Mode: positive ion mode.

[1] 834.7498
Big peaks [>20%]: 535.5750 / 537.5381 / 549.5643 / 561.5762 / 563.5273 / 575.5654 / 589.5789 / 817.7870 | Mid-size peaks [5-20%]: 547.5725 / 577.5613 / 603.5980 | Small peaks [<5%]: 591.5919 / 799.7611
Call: The ion is C52H100NO6+. This scan alone may not settle the call. Eluted at 27.2 min.

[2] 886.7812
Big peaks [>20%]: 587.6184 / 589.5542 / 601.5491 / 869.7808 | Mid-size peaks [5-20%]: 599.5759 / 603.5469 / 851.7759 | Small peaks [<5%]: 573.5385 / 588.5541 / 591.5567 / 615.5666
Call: Ion formula probably C56H104NO6+. This scan alone may not settle the call. Estimated probability 0.73. Eluted at 27.3 min.
Fragment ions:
589.5542 C39H73O3+
599.5759 C41H75O2+
869.7808 C56H103NO5+•

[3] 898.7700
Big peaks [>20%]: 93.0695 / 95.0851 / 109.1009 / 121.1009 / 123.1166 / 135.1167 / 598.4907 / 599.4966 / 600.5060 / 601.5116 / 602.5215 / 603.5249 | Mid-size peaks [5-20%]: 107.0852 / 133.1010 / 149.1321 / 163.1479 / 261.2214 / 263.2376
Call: The ion is C57H102NO6+. What was isolated is the M+2 isotope of that ion. Eluted at 26.8 min.

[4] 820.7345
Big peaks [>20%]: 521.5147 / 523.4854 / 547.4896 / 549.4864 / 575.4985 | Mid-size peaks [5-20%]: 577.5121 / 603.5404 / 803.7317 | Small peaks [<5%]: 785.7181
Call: The ion is C51H98NO6+. Eluted at 27.1 min.

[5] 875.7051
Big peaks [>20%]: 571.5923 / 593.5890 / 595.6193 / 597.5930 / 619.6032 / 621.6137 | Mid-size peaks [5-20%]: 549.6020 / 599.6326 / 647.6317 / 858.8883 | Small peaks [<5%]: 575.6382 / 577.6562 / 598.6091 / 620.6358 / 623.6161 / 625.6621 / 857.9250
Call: The ion is C55H96NaO6+. This scan alone may not settle the call. Eluted at 26.9 min.

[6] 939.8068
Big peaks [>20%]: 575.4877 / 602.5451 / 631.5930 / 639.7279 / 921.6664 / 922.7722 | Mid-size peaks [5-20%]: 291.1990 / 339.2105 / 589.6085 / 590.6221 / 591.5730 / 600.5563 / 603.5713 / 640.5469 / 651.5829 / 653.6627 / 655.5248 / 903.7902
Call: The ion is C59H107N2O6+. Another ion of the same compound would help confirm this. Eluted at 27.2 min.

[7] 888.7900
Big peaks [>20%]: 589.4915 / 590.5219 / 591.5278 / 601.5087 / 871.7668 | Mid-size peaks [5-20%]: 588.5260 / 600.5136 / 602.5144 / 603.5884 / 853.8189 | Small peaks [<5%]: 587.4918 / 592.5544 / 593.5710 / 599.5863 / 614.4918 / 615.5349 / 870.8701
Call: Ion formula probably C56H104NO6+. What was isolated is the M+2 isotope of that ion. Eluted at 27.4 min.

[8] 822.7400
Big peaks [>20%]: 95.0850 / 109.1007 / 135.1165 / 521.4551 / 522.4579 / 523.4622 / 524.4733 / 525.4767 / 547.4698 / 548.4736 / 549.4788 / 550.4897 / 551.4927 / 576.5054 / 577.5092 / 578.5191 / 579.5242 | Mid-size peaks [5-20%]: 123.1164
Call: The ion is C51H98NO6+. What was isolated is the M+2 isotope of that ion. Eluted at 27.0 min.

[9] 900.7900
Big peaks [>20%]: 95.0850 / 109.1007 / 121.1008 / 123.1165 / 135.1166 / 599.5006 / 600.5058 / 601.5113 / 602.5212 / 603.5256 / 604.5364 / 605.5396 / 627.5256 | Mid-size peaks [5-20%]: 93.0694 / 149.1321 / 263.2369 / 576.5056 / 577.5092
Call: Ion formula probably C57H104NO6+. What was isolated is the M+2 isotope of that ion. Eluted at 27.3 min.

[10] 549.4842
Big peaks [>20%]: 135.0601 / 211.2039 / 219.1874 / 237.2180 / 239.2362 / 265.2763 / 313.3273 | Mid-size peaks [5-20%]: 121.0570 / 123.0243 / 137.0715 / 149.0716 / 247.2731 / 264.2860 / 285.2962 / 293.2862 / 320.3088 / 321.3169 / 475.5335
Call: The ion is C35H65O4+. This scan alone may not settle the call. Eluted at 27.1 min.

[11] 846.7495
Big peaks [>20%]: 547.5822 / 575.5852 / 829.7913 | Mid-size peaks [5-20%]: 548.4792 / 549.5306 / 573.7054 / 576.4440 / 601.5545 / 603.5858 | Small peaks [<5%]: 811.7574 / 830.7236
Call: Ion formula probably C53H100NO6+. Eluted at 27.0 min.

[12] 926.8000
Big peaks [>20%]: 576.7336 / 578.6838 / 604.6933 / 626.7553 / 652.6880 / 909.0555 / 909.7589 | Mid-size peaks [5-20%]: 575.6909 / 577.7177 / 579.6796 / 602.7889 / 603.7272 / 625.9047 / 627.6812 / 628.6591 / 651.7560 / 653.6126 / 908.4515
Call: Ion formula probably C59H106NO6+. What was isolated is the M+2 isotope of that ion. Eluted at 27.3 min.

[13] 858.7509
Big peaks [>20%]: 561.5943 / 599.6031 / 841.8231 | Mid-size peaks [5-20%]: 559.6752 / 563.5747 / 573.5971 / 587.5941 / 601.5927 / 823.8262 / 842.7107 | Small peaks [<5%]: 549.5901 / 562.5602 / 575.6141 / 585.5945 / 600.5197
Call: The ion is C54H100NO6+. This scan alone may not settle the call. Eluted at 26.8 min.

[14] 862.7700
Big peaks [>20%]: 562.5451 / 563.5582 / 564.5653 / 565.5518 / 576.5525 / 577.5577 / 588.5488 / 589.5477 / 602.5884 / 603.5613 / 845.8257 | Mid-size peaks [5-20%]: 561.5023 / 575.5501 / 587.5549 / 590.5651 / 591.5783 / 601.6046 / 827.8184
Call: Ion formula probably C54H102NO6+. What was isolated is the M+2 isotope of that ion. Eluted at 27.3 min.

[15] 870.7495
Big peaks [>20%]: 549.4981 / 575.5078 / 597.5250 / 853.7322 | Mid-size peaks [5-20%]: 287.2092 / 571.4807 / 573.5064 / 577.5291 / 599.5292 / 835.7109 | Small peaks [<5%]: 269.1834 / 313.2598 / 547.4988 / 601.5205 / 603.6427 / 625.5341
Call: Ion formula probably C55H100NO6+. Eluted at 26.9 min.

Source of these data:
Acquired on: LTQ Velos ETD
Preparation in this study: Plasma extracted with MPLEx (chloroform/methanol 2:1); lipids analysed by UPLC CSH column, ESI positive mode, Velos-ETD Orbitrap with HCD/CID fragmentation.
Run type: pooled QC
Method: LC-MS/MS lipidomics, positive mode
Data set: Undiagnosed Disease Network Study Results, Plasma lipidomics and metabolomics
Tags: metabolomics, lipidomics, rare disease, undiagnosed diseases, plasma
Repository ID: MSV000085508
